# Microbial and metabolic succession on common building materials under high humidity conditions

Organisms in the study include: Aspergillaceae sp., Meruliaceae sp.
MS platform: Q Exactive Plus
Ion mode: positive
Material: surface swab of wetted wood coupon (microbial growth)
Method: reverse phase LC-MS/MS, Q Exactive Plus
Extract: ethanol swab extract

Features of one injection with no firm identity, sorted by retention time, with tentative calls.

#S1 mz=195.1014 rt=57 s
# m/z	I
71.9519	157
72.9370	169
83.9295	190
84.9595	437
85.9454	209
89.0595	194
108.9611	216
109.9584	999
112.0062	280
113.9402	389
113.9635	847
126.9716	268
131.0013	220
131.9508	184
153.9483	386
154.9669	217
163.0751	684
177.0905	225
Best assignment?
Likely formula C11H14O3 ([M+H]+, ion C11H15O3+). Much of the strong signal is not assigned to this ion.

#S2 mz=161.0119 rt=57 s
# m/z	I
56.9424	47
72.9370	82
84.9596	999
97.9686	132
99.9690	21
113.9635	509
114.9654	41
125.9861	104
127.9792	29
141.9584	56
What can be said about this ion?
Likely inorganic or metal-containing ion. (p = 0.80)

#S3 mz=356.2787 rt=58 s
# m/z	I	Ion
84.9597	29
94.8576	23
118.0776	188	C9H10+•
133.1008	32
159.0808	48	C11H11O+ loss of C9H27NO3
160.1248	36
161.0959	987	C11H13O+ loss of C9H25NO3
175.1123	47	C12H15O+ loss of C8H23NO3
176.1194	329	C12H16O+•
177.0906	467	C11H13O2+ loss of C9H25NO2
183.2106	23
214.9179	105
236.8546	25
249.1845	999
250.1877	88
295.7665	24
What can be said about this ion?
Tentative composition C20H38NO4+. (p = 0.78)

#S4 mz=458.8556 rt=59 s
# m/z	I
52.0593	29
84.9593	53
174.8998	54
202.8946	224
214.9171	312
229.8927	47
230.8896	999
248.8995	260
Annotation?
Likely inorganic or metal-containing ion. (p = 0.80)

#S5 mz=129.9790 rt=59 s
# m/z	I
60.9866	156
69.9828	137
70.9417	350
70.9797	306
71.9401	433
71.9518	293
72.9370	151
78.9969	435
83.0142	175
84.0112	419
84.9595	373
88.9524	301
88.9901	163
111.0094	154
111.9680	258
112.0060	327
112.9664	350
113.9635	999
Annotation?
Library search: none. Formula: undetermined. Precursor loses H2O to 111.9680.

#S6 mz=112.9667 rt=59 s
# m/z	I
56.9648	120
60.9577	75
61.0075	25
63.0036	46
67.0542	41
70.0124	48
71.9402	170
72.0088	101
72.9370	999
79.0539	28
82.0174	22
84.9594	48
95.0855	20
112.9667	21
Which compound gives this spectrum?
Likely inorganic or metal-containing ion. This scan alone may not settle the call. (p = 0.75)

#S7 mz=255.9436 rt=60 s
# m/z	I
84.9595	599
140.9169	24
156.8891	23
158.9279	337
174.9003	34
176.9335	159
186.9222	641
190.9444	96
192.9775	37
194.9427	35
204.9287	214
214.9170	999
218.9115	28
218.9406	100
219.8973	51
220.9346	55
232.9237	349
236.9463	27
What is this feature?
Likely inorganic or metal-containing ion. (p = 0.80)

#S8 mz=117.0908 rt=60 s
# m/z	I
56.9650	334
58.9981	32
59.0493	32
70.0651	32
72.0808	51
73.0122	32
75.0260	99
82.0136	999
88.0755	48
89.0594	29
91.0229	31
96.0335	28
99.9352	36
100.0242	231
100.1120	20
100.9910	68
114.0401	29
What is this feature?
Tentative composition C6H13O2+. This scan alone may not settle the call. Much of the strong signal is not assigned to this ion.
